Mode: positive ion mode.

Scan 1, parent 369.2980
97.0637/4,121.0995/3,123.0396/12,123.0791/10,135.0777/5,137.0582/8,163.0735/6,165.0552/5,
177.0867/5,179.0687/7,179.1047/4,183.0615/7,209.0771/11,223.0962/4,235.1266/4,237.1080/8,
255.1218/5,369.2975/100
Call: Not annotated. It comes off at 6.1 min.

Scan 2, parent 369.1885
95.0853/12 "C7H11+",97.0626/7 "C4H10NaO+",107.0831/7,109.1011/10 "C8H13+",121.0996/9,123.0795/7 "C8H11O+",135.1158/8 "C10H15+",191.1781/11 "C14H23+",
201.1687/6,209.1902/63 "C14H25O+",237.1847/16 "C15H25O2+",255.1949/38 "C15H27O3+",256.1997/10,265.1816/11,279.1947/21,323.1811/14 "C16H28NaO5+ (CH2O2 lost)",
351.1797/10 "C17H28NaO6+ (H2O lost)",369.1889/100 "precursor"
Call: Tentatively 3-Hydroxytetradecane-1,3,4-tricarboxylate, CCCCCCCCCCC(C(=O)O)C(O)(CCC(=O)O)C(=O)O or a related isomer (C17H30O7, [M+Na]+). Estimated probability 0.57. It comes off at 4.3 min.
Chance of each structure for C17H30O7 [M+Na]+: 3-Hydroxytetradecane-1,3,4-tricarboxylate, CCCCCCCCCCC(C(=O)O)C(O)(CCC(=O)O)C(=O)O: 0.36 | 2-hydroxytetradecane-1,2,3-tricarboxylic acid, CCCCCCCCCCCC(C(=O)O)C(O)(CC(=O)O)C(=O)O: 0.12 | something else: 0.52

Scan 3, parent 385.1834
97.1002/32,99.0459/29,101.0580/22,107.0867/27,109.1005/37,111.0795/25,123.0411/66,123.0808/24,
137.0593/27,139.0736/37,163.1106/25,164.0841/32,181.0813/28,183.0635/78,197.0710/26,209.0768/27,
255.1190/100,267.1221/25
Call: Best ion formula, uncertain: C19H29O8+. It comes off at 5.5 min.

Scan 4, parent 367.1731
95.0860/43 "C7H11+",97.0621/30 "C4H10NaO+",99.0425/33 "C3H8NaO2+",109.0999/32 "C8H13+",121.0617/39,123.0404/100,123.1144/28,137.0930/32 "C7H14NaO+",
177.0868/29,179.0659/30,193.0828/25,209.0784/53,237.1051/70,239.0892/25,307.1473/40,365.1905/26,
365.2251/26,367.1726/25 "precursor"
Call: Best ion formula, uncertain: C17H28NaO7+. This spectrum alone may not be enough to confirm it. Estimated probability 0.69. It comes off at 6.0 min.

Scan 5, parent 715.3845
97.0666/15,123.0420/26,123.0783/13 "C6H12NaO+",137.0566/48,181.0882/13,195.0974/19,209.0750/20,251.1247/12 "C12H20NaO4+",
253.1074/16,253.1435/12,267.1193/22,281.1397/12 "C15H21O5+",283.1107/12,295.1473/12,325.1616/17,351.1781/12,
369.1886/100,370.1896/20
Call: Best ion formula, uncertain: C34H60NaO14+. Another ion of the same compound would help confirm this. Estimated probability 0.57. It comes off at 4.4 min.

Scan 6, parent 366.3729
102.0914/2,123.0414/5,179.0669/3,183.0607/2,209.0769/4,237.1073/4,284.2951/100 "C18H38NO+ (C6H10 lost)",285.2991/23,
366.3730/25 "precursor"
Call: Tentatively N-cyclohexyloctadecanamide, CCCCCCCCCCCCCCCCCC(=O)NC1CCCCC1 or a related isomer (C24H47NO, [M+H]+). A better scan would help confirm this. Estimated probability 0.68. It comes off at 7.1 min.
Chance of each structure for C24H47NO [M+H]+: N-cyclohexyloctadecanamide, CCCCCCCCCCCCCCCCCC(=O)NC1CCCCC1: 0.68 | something else: 0.32

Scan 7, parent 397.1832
121.0614/36,123.0406/78,123.0797/20 "C8H11O+",123.1164/20 "C9H15+",137.0567/23,153.0559/22,163.0713/22,179.1031/26 "C9H16NaO2+",
181.0834/21,193.0829/38,207.0975/51,209.0791/100,223.0949/47,237.1092/37,249.1103/22 "C12H18NaO4+",265.1030/20 "C12H18NaO5+",
267.1200/39,395.2044/46
Call: Likely formula C18H30O8 ([M+Na]+, ion C18H30NaO8+). A better scan would help confirm this. Estimated probability 0.83. It comes off at 6.8 min.

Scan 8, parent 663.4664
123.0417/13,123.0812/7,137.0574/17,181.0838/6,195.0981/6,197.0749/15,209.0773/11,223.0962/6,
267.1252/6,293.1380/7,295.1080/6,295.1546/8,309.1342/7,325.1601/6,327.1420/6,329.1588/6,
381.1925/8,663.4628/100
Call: Small ions: 123.0812 C8H11O+. It comes off at 5.7 min.

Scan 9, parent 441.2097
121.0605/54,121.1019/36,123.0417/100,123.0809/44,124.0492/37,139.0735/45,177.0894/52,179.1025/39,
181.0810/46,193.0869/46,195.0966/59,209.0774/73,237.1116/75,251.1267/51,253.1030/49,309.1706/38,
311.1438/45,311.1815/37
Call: Best ion formula, uncertain: C22H33O9+. A better scan would help confirm this. Much of the strong signal is not assigned to this ion. It comes off at 5.7 min.

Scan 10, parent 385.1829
121.0611/47,123.0410/81,123.0816/20,137.0561/31,164.0823/20 "C10H12O2+•",179.0671/19,179.1091/20,181.0832/29,
183.0642/52,195.0978/18,197.0787/28,223.0953/16,237.1096/14,251.1254/13,253.1047/14,255.1198/100,
256.1230/13,295.1510/14
Call: Best ion formula, uncertain: C17H30NaO8+. Estimated probability 0.60. It comes off at 6.8 min.

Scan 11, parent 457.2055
121.0607/32,123.0409/89,137.0575/100,163.0731/33,165.0513/50,181.0836/72,183.0628/27,193.0834/43,
197.0799/44,209.0792/41,223.0923/28,237.1092/43,253.1005/33,255.1197/67,267.1206/48,269.1358/40,
325.1620/41 "C15H26NaO6+",455.2298/31
Call: Likely formula C20H34O10 ([M+Na]+, ion C20H34NaO10+). A better scan would help confirm this. Estimated probability 0.77. It comes off at 7.1 min.

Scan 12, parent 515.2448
121.0639/23,123.0414/100,137.0563/46,179.0672/20,181.0829/68,183.0614/22,193.0828/31,195.0994/39,
197.0791/33,209.0754/38,223.0935/21,235.1293/27,237.1087/30,251.1251/24,255.1223/48,267.1204/22,
295.1528/19,385.1805/18 "C15H25N6O6+"
Call: Best ion formula, uncertain: C21H35N6O9+. This spectrum alone may not be enough to confirm it. Estimated probability 0.68. It comes off at 7.1 min.

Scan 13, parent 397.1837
95.0846/45 "C7H11+",97.0645/44 "C6H9O+",99.0447/34 "C5H7O2+",109.0621/53 "C5H10NaO+",123.0406/28,123.0785/58 "C6H12NaO+",125.0603/39 "C7H9O2+",133.1023/44,
137.0956/27 "C9H13O+",177.0867/28,193.0817/46,197.0795/27,207.0952/35,209.0776/100,223.0937/40,267.1186/88,
395.2059/45,397.1865/37 "precursor"
Call: Best ion formula, uncertain: C18H30NaO8+. This spectrum alone may not be enough to confirm it. Estimated probability 0.56. It comes off at 5.9 min.

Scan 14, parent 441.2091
123.0416/100,123.0791/25 "C8H11O+",123.1163/24 "C9H15+",137.0558/51,137.1322/26 "C10H17+",163.0725/30,165.0519/26,179.0667/40,
181.0837/41,197.0770/31,209.0771/62,223.0922/28,235.1326/25,237.1085/52,239.0886/31 "C10H16NaO5+",251.1244/30 "C12H20NaO4+",
255.1191/48,311.1489/24 "C16H23O6+"
Call: Likely formula C20H34O9 ([M+Na]+, ion C20H34NaO9+). A better scan would help confirm this. Estimated probability 0.79. It comes off at 6.3 min.

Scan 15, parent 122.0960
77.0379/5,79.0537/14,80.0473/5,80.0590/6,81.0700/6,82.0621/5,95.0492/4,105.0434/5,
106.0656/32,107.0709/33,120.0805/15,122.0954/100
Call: Likely formula C8H11N ([M+H]+, ion C8H12N+). It comes off at 6.6 min.

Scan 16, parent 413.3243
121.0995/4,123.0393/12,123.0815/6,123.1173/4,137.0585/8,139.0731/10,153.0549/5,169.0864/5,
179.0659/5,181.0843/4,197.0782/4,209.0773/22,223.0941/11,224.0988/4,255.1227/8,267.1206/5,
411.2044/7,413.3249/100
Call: Small ions: 153.0549 C8H9O3+, 123.1173 C9H15+. It comes off at 6.1 min.

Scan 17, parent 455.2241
121.0607/37,123.0407/100,137.0567/48,177.0872/24,179.1025/20 "C9H16NaO2+",193.0819/27,195.0963/23,209.0771/59,
223.0914/34,251.1226/23,255.1208/23,265.1049/23 "C12H18NaO5+",267.1219/23,295.1513/20,323.1438/23 "C15H24NaO6+",325.1631/28,
453.2373/29,455.2238/25 "precursor"
Call: Likely formula C21H36O9 ([M+Na]+, ion C21H36NaO9+). A better scan would help confirm this. Estimated probability 0.77. It comes off at 7.1 min.

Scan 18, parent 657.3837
123.0412/41,137.0593/19,179.0654/18,195.0985/24,197.0784/17,209.0775/25,209.1895/34 "C14H25O+",237.1084/19,
237.1860/22 "C15H25O2+",245.1562/17,255.1211/23,255.1956/100 "C15H27O3+",256.1989/28,265.1790/23 "C16H25O3+",283.1915/23 "C16H27O4+",311.1468/16 "C16H23O6+",
311.1824/18 "C17H27O5+",369.1879/24 "C19H29O7+"
Call: Ion formula C34H57O12+; adduct and structure open. A better scan would help confirm this. Estimated probability 0.93. It comes off at 4.3 min.
Chance of each structure for C17H28O6 [2M+H]+: CCCCCCCCCCC(C(=O)O)C1(C(=O)O)CCC(=O)O1: 0.30 | 2,16-dioxoheptadecanedioic acid, O=C(O)C(=O)CCCCCCCCCCCCCC(=O)C(=O)O: 0.04 | something else: 0.66

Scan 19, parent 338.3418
81.0718/2,83.0850/3,88.0758/3,102.0917/4 "C5H12NO+",107.0841/2,209.0799/4,256.2640/100 "C16H34NO+ (C6H10 lost)",257.2661/19,
338.3405/18 "precursor"
Call: [M+H]+ of C22H43NO; probably N-cyclohexylhexadecanamide, CCCCCCCCCCCCCCCC(=O)NC1CCCCC1 or a near isomer. Likely class: Fatty Acyls. Estimated probability 0.73. It comes off at 6.7 min.
Chance of each structure for C22H43NO [M+H]+: N-cyclohexylhexadecanamide, CCCCCCCCCCCCCCCC(=O)NC1CCCCC1: 0.73 | something else: 0.27

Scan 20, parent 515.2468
123.0408/100,123.0808/22 "C8H11O+",137.0585/30,179.0673/19,181.0832/39,195.0989/33,197.0775/34,209.0797/27,
223.0944/32,237.1078/43,251.1268/29,255.1201/35,267.1176/19,269.1319/25,295.1482/17,311.1468/19,
325.1605/17,513.3947/20
Call: Best ion formula, uncertain: C21H35N6O9+. This spectrum alone may not be enough to confirm it. Estimated probability 0.69. It comes off at 6.5 min.

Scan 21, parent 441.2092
121.0612/38,123.0407/100,137.0569/49,164.0799/38,181.0838/42,183.0626/35,193.0826/26,195.0998/30,
197.0784/31,209.0775/47,223.0934/34,237.1103/50,251.1237/39 "C12H20NaO4+",255.1201/50,267.1225/26,295.1505/27,
439.2296/43,441.2078/35 "precursor"
Call: Likely formula C20H34O9 ([M+Na]+, ion C20H34NaO9+). A better scan would help confirm this. Estimated probability 0.79. It comes off at 6.9 min.

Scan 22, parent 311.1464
81.0691/23 "C6H9+",102.0887/34,111.0780/22 "C5H12NaO+",121.0621/40,123.0412/39,179.0682/27,181.0837/100,183.0635/74,
193.0856/35,207.1031/27,228.2309/35,239.0960/30,251.1285/36 "C14H19O4+ (H5NaO2 lost)",253.1078/26,253.1446/26,255.1237/29,
309.1320/48,311.1491/29 "precursor"
Call: Best ion formula, uncertain: C14H24NaO6+. A better scan would help confirm this. Estimated probability 0.50. It comes off at 6.8 min.

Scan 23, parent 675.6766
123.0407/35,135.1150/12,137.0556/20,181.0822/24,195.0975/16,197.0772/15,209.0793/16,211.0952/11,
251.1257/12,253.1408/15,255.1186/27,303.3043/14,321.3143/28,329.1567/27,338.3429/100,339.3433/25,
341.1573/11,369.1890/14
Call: Ion formula C44H87N2O2+; adduct and structure open. A better scan would help confirm this. Much of the strong signal is not assigned to this ion. It comes off at 6.8 min.

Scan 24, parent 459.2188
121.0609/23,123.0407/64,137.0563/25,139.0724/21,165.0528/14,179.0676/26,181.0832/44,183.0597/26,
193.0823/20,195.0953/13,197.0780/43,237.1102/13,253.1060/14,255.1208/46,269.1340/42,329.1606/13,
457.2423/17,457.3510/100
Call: Likely magnesium adduct ion: MgC16H38N3O8Cl+. Estimated probability 0.85. It comes off at 7.1 min.

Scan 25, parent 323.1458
123.0792/13 "C8H11O+",131.0490/4,137.0972/6,149.0997/3,159.0430/31 "C10H7O2+",177.0542/28 "C10H9O3+",178.0570/4,179.0681/4,
195.0593/4,205.1218/4,207.0651/100 "C11H11O4+",208.0712/11,209.0785/4,263.1243/4,265.1068/3,275.1256/7 "C16H19O4+ (CH4O2 lost)",
303.1241/4,323.1457/7 "precursor"
Call: Best ion formula, uncertain: C17H23O6+. Estimated probability 0.70. It comes off at 4.0 min.
Chance of each structure for C17H22O6 [M+H]+: Mycophendic acid, COc1c(C)c2c(c(O)c1CCC(C)CCC(=O)O)C(=O)OC2: 0.06 | COc1c(C)c2c(c(O)c1CCCCCCC(=O)O)C(=O)OC2: 0.04 | COc1c(C)c2c(c(O)c1CC=C(C)CCC(O)O)C(=O)OC2: 0.03 | something else: 0.87

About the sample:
Sample origin: Preussia australis
Acquired on: impact HD
Preparation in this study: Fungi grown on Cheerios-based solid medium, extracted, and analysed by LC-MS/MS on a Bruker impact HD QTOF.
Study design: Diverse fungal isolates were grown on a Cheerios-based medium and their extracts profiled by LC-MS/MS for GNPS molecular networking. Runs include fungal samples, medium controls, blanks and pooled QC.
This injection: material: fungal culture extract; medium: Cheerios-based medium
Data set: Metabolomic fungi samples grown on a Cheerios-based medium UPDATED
Keywords: Metabolomic, fungi, Microbes, Cheerios
